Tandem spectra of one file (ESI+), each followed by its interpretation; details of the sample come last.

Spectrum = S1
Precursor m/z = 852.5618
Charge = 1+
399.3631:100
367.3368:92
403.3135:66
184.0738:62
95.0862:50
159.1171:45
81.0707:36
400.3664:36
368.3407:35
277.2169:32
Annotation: Low-mass fragments fit 95.0862 C7H11+, 81.0707 C6H9+. No confident formula. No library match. Elutes at 14.9 min.

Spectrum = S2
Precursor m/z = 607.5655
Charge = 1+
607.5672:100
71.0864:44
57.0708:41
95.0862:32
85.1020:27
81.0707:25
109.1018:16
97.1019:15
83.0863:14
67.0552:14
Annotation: C39H75O4+; most likely C39H76O5 as [M+H-H2O]+. No structure assigned. (p = 0.88). Elutes at 14.9 min.
Assigned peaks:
  607.5672: C39H75O4+ (precursor)
  109.1018: C8H13+
  97.1019: C7H13+
  95.0862: C7H11+
  85.1020: C6H13+
  83.0863: C6H11+
  81.0707: C6H9+
  71.0864: C5H11+
  67.0552: C5H7+
  57.0708: C4H9+

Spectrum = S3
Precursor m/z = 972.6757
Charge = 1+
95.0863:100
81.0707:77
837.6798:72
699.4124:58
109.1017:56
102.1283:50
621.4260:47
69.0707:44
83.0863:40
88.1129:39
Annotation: Low-mass fragments fit 109.1017 C8H13+, 102.1283 C6H16N+, 95.0863 C7H11+, 88.1129 C5H14N+, 83.0863 C6H11+, 81.0707 C6H9+, 69.0707 C5H9+. No confident formula. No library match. Elutes at 14.8 min.

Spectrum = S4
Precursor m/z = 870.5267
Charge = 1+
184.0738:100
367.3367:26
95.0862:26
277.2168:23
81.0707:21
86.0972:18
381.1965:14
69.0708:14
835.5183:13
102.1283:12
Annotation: Low-mass fragments fit 102.1283 C6H16N+, 95.0862 C7H11+, 86.0972 C5H12N+, 81.0707 C6H9+, 69.0708 C5H9+. No confident formula. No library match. Elutes at 14.8 min.

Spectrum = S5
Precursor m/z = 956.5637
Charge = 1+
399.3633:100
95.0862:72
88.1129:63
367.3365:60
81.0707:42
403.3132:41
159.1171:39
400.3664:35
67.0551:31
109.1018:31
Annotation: Low-mass fragments fit 109.1018 C8H13+, 95.0862 C7H11+, 88.1129 C5H14N+, 81.0707 C6H9+, 67.0551 C5H7+. No confident formula. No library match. Elutes at 14.9 min.

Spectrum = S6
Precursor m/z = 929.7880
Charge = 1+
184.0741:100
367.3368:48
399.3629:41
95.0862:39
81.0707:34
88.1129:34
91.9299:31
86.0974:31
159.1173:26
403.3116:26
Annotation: Low-mass fragments fit 95.0862 C7H11+, 88.1129 C5H14N+, 86.0974 C5H12N+, 81.0707 C6H9+. No confident formula. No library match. Elutes at 14.8 min.

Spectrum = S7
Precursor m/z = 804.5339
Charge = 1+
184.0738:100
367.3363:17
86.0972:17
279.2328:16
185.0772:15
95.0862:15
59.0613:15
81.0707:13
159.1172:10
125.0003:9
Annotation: Best ion formula, uncertain: C42H79NO11P+. A better scan would help confirm this. (p = 0.69). Elutes at 14.8 min.
Assigned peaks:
  367.3363: C27H43+
  279.2328: C18H31O2+
  159.1172: C12H15+
  125.0003: C2H6O4P+
  95.0862: C7H11+
  86.0972: C5H12N+
  81.0707: C6H9+
Ranked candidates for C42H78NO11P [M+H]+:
  CCCCC=CCCCCCCCC(=O)OC(COC(=O)CCCCCCC1C(O)CC(O)C1C=CC(O)CCCCC)COP(=O)([O-])OCC[N+](C)(C)C (0.09)
  CCCCC=CCCCCCCCC(=O)OCC(COP(=O)([O-])OCC[N+](C)(C)C)OC(=O)CCCCCCC1C(O)CC(O)C1C=CC(O)CCCCC (0.07)
  other (0.84)

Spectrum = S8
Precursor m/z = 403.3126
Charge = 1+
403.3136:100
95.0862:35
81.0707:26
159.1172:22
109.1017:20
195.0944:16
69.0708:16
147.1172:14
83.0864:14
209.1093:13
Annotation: Low-mass fragments fit 109.1017 C8H13+, 95.0862 C7H11+, 83.0864 C6H11+, 81.0707 C6H9+, 69.0708 C5H9+. Candidate ion formulas, none certain: C28H39N2+ (96% of fragment height). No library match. Elutes at 14.8 min.

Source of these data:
Species: Homo sapiens
Acquired on: Q-Exactive
Preparation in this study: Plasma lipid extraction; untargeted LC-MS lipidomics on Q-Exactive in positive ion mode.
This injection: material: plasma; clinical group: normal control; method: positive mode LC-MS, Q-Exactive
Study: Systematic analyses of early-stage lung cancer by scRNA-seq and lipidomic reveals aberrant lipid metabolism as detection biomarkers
